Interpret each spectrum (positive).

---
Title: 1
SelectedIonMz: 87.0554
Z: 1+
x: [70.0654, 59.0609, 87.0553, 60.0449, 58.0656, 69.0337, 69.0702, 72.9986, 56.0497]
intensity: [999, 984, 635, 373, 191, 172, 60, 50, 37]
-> C3H7N2O+; most likely C3H6N2O as [M+H]+. No structure assigned. RT = 480 s

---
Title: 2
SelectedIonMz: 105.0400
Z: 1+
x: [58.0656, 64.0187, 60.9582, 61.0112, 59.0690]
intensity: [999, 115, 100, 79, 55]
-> No formula scored well. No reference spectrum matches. RT = 481 s

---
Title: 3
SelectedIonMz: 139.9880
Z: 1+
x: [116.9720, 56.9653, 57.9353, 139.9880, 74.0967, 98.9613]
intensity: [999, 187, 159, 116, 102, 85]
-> Reads as inorganic or metal-containing ion. Estimated probability 0.80. RT = 482 s

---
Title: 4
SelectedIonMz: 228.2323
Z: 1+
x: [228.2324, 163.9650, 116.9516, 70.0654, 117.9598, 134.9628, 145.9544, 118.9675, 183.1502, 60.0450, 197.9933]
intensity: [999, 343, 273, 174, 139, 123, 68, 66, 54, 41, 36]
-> Reads as inorganic or metal-containing ion. Estimated probability 0.80. RT = 482 s

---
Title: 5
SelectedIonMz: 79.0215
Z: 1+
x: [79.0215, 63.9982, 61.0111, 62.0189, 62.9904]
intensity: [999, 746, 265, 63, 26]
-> C2H6OS, seen as [M+H]+; assigned to Dimethyl sulfoxide, C[S+](C)[O-]. Estimated probability 0.90. RT = 483 s.
Peak formulas, by exact mass: 61.0111 C2H5S+ (H2O lost); 79.0215 C2H7OS+ (precursor)
Structure candidates for C2H6OS [M+H]+, most likely first: Dimethyl sulfoxide, C[S+](C)[O-] (90%); none of these (10%)

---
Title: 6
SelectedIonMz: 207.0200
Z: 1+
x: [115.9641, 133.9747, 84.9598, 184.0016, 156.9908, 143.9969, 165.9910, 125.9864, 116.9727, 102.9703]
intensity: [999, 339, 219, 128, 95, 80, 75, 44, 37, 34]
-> Reads as inorganic or metal-containing ion. Estimated probability 0.80. RT = 484 s

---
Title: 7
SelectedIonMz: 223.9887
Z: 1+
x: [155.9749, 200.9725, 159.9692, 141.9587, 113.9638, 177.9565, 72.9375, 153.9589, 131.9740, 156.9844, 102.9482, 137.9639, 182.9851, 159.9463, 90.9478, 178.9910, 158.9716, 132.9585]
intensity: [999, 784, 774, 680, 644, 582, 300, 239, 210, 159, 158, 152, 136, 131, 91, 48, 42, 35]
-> Reads as inorganic or metal-containing ion. Estimated probability 0.80. RT = 484 s

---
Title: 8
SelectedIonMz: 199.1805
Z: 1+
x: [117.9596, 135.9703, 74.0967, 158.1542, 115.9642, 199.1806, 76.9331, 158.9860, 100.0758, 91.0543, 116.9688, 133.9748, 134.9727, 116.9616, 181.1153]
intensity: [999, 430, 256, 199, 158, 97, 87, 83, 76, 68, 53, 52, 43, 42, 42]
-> C11H23N2O+; most likely C11H22N2O as [M+H]+. No structure assigned. Much of the strong signal is not assigned to this ion. RT = 485 s

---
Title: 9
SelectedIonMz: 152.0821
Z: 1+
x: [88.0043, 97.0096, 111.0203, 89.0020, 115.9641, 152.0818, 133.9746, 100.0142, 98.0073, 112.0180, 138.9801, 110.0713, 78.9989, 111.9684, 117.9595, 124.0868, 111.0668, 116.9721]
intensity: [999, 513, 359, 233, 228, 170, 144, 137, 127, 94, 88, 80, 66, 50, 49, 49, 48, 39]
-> Tentative composition C7H10N3O+. This spectrum alone may not be enough to confirm it. Much of the strong signal is not assigned to this ion. RT = 486 s

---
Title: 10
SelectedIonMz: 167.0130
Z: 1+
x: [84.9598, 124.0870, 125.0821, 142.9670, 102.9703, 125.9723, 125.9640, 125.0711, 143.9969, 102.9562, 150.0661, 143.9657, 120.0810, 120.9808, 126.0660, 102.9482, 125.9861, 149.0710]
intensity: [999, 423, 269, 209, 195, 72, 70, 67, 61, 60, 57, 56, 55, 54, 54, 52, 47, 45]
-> Reads as inorganic or metal-containing ion. A better scan would help confirm this. Estimated probability 0.78. RT = 489 s

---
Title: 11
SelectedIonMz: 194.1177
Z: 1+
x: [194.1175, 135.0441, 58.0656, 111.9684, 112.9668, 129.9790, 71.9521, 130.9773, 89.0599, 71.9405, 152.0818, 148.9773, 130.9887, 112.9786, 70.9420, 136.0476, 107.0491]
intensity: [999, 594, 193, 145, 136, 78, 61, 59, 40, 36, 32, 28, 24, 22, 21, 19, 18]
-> C11H16NO2+; most likely C11H16NO2 as [M]+. No structure assigned. Estimated probability 0.74. RT = 489 s.
Peak formulas, by exact mass: 58.0656 C3H8N+; 135.0441 C8H7O2+ (C3H9N lost); 194.1175 C11H16NO2+ (precursor)
Structure candidates for C11H16NO2 [M]+, most likely first: (4-carboxyphenyl)methyl-trimethylazanium, C[N+](C)(C)Cc1ccc(C(=O)O)cc1 (44%); none of these (56%)

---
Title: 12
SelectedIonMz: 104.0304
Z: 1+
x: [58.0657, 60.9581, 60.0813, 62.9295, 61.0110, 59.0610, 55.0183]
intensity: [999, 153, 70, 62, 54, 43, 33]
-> No formula scored well. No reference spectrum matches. RT = 490 s

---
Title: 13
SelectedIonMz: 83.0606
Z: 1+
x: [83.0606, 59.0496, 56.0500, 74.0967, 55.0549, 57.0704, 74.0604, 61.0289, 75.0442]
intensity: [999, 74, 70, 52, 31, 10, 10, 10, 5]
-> C4H7N2+; most likely C4H6N2 as [M+H]+. No structure assigned. RT = 491 s

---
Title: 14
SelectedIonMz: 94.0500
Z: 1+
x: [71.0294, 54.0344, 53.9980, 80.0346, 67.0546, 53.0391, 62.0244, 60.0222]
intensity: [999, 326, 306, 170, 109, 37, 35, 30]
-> No formula scored well. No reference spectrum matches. RT = 491 s

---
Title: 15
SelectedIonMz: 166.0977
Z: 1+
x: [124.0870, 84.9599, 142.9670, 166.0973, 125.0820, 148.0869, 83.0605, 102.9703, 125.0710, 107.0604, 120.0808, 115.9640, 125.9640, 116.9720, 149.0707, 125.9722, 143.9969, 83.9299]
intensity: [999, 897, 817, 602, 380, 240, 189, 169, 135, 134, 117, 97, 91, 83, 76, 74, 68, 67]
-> C8H12N3O+; most likely C8H11N3O as [M+H]+. No structure assigned. RT = 492 s

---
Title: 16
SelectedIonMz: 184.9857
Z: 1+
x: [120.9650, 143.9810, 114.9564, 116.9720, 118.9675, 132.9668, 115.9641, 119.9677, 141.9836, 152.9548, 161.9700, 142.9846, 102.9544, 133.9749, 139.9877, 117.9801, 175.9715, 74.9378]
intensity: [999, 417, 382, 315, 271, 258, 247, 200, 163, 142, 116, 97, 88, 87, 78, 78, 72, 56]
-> Reads as inorganic or metal-containing ion. Estimated probability 0.80. RT = 493 s

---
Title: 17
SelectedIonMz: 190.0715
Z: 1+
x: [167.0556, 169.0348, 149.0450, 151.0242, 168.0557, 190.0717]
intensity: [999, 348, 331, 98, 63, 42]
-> Reads as siloxane background ion. Estimated probability 0.95. RT = 495 s

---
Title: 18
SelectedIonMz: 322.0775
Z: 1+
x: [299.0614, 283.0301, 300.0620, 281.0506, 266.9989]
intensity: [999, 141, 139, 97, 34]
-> Reads as siloxane background ion. Estimated probability 0.95. RT = 495 s

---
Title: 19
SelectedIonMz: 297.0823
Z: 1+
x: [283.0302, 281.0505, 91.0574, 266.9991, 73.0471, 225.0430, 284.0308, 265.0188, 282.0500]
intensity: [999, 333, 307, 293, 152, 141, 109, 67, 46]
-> Likely iron adduct ion: FeC10H25O4S+. Estimated probability 0.68. RT = 495 s

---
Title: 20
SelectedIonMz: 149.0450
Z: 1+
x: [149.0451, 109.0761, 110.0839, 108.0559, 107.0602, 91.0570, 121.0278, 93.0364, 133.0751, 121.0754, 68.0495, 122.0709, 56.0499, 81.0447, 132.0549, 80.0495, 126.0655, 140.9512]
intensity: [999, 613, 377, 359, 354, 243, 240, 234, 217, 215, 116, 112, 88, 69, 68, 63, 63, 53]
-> Tentative composition C6H5N4O+. This ion alone may not settle the call. RT = 496 s

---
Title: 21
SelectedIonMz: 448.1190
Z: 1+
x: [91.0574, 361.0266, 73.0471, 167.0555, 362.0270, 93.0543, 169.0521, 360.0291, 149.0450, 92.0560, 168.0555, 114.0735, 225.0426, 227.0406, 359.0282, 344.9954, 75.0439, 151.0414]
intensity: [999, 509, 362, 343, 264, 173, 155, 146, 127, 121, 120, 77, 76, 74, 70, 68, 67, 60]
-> Reads as metal adduct ion. A better scan would help confirm this. Estimated probability 0.74. RT = 496 s

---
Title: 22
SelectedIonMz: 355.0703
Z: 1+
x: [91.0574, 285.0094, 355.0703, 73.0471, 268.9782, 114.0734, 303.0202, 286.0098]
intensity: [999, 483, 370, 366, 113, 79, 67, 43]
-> Reads as siloxane background ion. Estimated probability 0.95. RT = 496 s

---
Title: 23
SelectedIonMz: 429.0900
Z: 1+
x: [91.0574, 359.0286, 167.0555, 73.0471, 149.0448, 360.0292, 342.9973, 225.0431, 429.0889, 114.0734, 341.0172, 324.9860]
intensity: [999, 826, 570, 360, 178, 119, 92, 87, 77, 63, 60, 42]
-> Reads as siloxane background ion. Estimated probability 0.95. RT = 496 s

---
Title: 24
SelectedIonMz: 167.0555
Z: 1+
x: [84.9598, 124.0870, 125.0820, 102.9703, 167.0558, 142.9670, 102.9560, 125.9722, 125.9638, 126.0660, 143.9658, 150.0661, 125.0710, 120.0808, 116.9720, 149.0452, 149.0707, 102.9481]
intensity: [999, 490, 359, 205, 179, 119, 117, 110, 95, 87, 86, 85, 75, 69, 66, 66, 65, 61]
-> C6H7N4O2+; most likely C6H6N4O2 as [M+H]+. No structure assigned. Much of the strong signal is not assigned to this ion. RT = 496 s

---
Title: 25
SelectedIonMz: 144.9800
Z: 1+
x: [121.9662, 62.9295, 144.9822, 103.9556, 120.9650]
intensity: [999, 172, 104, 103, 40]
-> Reads as inorganic or metal-containing ion. A better scan would help confirm this. Estimated probability 0.65. RT = 497 s

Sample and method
MS platform: Q Exactive
Run type: blank
Method: C18 RP-UHPLC positive, Q Exactive
Title: cheese cultures - Jan 2018
